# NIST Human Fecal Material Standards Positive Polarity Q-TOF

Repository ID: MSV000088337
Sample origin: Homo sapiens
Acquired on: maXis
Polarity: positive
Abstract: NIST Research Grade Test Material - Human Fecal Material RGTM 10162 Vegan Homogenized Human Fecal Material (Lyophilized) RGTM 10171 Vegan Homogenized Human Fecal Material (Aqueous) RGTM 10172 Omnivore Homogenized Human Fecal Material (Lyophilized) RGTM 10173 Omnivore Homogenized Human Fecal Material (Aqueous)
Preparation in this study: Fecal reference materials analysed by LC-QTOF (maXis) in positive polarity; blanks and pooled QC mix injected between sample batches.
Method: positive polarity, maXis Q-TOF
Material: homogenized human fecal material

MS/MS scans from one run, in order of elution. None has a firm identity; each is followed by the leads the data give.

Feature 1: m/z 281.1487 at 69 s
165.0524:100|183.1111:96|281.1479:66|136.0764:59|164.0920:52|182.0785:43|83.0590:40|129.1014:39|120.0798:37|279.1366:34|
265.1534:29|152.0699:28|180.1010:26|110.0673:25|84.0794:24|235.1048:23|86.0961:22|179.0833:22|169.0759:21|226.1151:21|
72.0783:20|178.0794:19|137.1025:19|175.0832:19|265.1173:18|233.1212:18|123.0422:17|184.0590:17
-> Losses from the precursor: C2H6O to 235.1048. Small ions: 152.0699 C8H10NO2+, 120.0798 C8H10N+, 86.0961 C5H12N+, 84.0794 C5H10N+. Commonly read as 120.0798 (phenylalanine immonium), 86.0961 (leucine or isoleucine immonium), 84.0794 (lysine or pipecolate immonium), though other structures fit.

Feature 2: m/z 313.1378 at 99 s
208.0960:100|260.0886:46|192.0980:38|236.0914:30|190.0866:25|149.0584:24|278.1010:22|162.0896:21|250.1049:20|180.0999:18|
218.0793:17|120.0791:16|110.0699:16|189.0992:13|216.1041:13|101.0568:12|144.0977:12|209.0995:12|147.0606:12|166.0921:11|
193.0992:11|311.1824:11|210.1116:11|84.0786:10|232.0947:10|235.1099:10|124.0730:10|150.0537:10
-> Tentative composition C14H21N2O6+. The call may need more than this one scan. Estimated probability 0.52.
Annotated peaks: 84.0786 C5H10N+; 120.0791 C8H10N+ (C6H11NO6 lost); 124.0730 C7H10NO+ (C7H11NO5 lost); 149.0584 C9H9O2+ (C5H12N2O4 lost); 150.0537 C8H8NO2+ (C6H13NO4 lost); 162.0896 C10H12NO+ (C4H9NO5 lost); 180.0999 C10H14NO2+ (C4H7NO4 lost); 189.0992 C11H13N2O+ (C3H8O5 lost); 208.0960 C11H14NO3+ (C3H7NO3 lost); 210.1116 C11H16NO3+ (C3H5NO3 lost); 218.0793 C12H12NO3+ (C2H9NO3 lost); 232.0947 C13H14NO3+ (CH7NO3 lost); 250.1049 C13H16NO4+ (CH5NO2 lost); 260.0886 C14H14NO4+ (2 H2O + NH3 lost); 278.1010 C14H16NO5+ (H2O + NH3 lost)

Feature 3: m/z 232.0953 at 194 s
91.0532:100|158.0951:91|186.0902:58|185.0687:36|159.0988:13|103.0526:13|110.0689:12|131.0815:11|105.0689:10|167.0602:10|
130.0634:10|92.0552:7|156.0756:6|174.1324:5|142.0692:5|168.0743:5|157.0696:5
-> C13H14NO3+; most likely C13H13NO3 as [M+H]+. No structure assigned. Estimated probability 0.83.
Ranked candidates for C13H13NO3 [M+H]+: O=C(O)C(Cc1ccccc1)N1CC=CC1=O (in silico) (9%); O=C(O)C1CCC(=O)N1C=Cc1ccccc1 (in silico) (4%); 1-benzyl-3-oxa-8-azabicyclo[3.2.1]octane-2,4-dione, O=C1OC(=O)C2(Cc3ccccc3)CCC1N2 (4%); something else (83%)
Annotated peaks: 91.0532 C7H7+ (C6H7NO3 lost); 103.0526 C8H7+ (C5H7NO3 lost); 105.0689 C8H9+ (C5H5NO3 lost); 130.0634 C9H8N+ (C4H6O3 lost); 158.0951 C11H12N+ (C2H2O3 lost); 186.0902 C12H12NO+ (CH2O2 lost)

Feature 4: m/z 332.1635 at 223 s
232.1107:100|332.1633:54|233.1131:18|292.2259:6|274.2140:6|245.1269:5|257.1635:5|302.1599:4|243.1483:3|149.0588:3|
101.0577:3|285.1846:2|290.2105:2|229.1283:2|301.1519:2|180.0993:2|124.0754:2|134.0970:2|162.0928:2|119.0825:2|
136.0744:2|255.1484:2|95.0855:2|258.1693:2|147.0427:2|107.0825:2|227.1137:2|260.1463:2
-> Ranked ion formulas (unconfirmed): C14H26N3O4S+ 0.09.

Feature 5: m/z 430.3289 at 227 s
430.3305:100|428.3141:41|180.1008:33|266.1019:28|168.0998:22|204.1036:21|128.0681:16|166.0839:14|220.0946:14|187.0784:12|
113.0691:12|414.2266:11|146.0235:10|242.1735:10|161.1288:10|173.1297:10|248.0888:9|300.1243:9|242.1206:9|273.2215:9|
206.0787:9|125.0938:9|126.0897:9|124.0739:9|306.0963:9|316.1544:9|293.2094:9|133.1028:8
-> Tentative composition C27H44NO3+. A better scan would help confirm this.
